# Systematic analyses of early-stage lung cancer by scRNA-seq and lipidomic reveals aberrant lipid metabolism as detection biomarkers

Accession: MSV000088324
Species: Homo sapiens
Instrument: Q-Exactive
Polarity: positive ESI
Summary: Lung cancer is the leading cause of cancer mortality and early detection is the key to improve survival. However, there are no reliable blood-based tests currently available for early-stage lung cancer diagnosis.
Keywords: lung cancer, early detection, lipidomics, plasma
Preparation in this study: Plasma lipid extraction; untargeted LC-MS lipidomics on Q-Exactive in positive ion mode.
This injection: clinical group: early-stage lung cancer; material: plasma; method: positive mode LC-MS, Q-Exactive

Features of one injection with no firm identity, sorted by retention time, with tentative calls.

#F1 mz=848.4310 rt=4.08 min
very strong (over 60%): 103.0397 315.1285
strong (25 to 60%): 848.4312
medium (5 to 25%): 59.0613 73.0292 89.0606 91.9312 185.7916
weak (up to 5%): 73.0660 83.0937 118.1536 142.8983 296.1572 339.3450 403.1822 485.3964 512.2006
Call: Low-mass fragments fit 103.0397 C4H7O3+, 89.0606 C4H9O2+, 73.0292 C3H5O2+, 59.0613 C2H7N2+.

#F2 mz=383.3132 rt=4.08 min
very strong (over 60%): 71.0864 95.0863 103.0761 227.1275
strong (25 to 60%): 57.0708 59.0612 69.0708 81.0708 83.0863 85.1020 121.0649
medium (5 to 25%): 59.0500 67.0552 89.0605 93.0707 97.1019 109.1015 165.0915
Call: Low-mass fragments fit 109.1015 C8H13+, 97.1019 C7H13+, 95.0863 C7H11+, 93.0707 C7H9+, 89.0605 C4H9O2+, 85.1020 C6H13+, 83.0863 C6H11+, 81.0708 C6H9+, 71.0864 C5H11+, 69.0708 C5H9+, 67.0552 C5H7+, 59.0612 C2H7N2+, 59.0500 C3H7O+, 57.0708 C4H9+.

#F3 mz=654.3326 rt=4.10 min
very strong (over 60%): 337.0241 581.2444 [C29H43O8P2+] 637.3066 [C33H51O8P2+]
strong (25 to 60%): 83.0499 [C5H7O+] 147.1172 [C11H15+] 393.0869 [C15H23O8P2+] 525.1813 [C25H35O8P2+] 638.3097
medium (5 to 25%): 57.0709 [C4H9+] 59.0613 104.1076 181.0269 [C5H10O5P+] 239.0475 469.1183 [C21H27O8P2+] 526.1838 582.2483 654.3300 [precursor]
weak (up to 5%): 91.9327
Call: Tentatively CC(C)(C)c1ccc(OP2(=O)OCC3(CO2)COP(=O)(Oc2ccc(C(C)(C)C)cc2C(C)(C)C)OC3)c(C(C)(C)C)c1 (C33H50O8P2, [M+NH4]+).
Chance of each structure for C33H50O8P2 [M+NH4]+: CC(C)(C)c1ccc(OP2(=O)OCC3(CO2)COP(=O)(Oc2ccc(C(C)(C)C)cc2C(C)(C)C)OC3)c(C(C)(C)C)c1, p=0.63; other, p=0.37

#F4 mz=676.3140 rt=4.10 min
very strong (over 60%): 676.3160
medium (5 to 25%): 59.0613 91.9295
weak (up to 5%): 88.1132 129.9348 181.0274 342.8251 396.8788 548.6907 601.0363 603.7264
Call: Ion formula probably C33H53NNaO8P2+. This ion alone may not settle the call.

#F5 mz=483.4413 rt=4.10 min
very strong (over 60%): 57.0709 [C4H9+] 71.0864 [C5H11+]
strong (25 to 60%): 59.0614 85.1020 [C6H13+] 89.0605 101.0606 [C5H9O2+] 111.0445 [C6H7O2+] 129.0549 [C6H9O3+] 147.0657 [C6H11O4+] 147.0809 [C10H11O+]
medium (5 to 25%): 74.0973 83.0498 [C5H7O+] 88.1128 91.9291 99.1176 [C7H15+] 102.1285 133.1018 [C10H13+] 319.1924
Call: Likely formula C30H58O4 ([M+H]+, ion C30H59O4+). Likely class: Fatty Acyls.
Chance of each structure for C30H58O4 [M+H]+: bis(10-methylundecyl) hexanedioate, CC(C)CCCCCCCCCOC(=O)CCCCC(=O)OCCCCCCCCCC(C)C, p=0.07; didodecyl hexanedioate, CCCCCCCCCCCCOC(=O)CCCCC(=O)OCCCCCCCCCCCC, p=0.04; other, p=0.89

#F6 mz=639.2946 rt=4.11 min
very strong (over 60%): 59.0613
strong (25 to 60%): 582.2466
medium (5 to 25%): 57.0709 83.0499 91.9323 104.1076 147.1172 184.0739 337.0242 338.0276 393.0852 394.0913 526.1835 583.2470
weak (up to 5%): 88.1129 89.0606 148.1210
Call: Low-mass fragments fit 147.1172 C11H15+, 104.1076 C5H14NO+, 59.0613 C2H7N2+, 57.0709 C4H9+.

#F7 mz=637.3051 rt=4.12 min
very strong (over 60%): 337.0242 581.2438 [C29H43O8P2+] 637.3067 [precursor]
strong (25 to 60%): 57.0709 [C4H9+] 83.0499 [C5H7O+] 147.1172 [C11H15+] 393.0869 [C15H23O8P2+] 525.1815 [C25H35O8P2+]
medium (5 to 25%): 91.0550 [C7H7+] 141.0701 [C11H9+] 151.0158 [C4H8O4P+] 175.0157 [C6H8O4P+] 227.0471 [C10H12O4P+] 239.0473 338.0269 469.1188 [C21H27O8P2+] 526.1857 582.2476
Call: Ion formula probably C33H51O8P2+.

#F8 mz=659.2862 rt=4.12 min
very strong (over 60%): 659.2889 [precursor]
strong (25 to 60%): 89.0605
medium (5 to 25%): 59.0613 91.9293 133.0865 315.1293 459.2796
weak (up to 5%): 87.0448 [C4H7O2+] 90.0640 91.9353 102.1285 177.1128 279.1200 [C22H15+] 317.1236 460.2878 601.2722 641.3193
Call: Tentatively CC(C)(C)c1ccc(OP2(=O)OCC3(CO2)COP(=O)(Oc2ccc(C(C)(C)C)cc2C(C)(C)C)OC3)c(C(C)(C)C)c1 (C33H50O8P2, [M+Na]+). This ion alone may not settle the call.
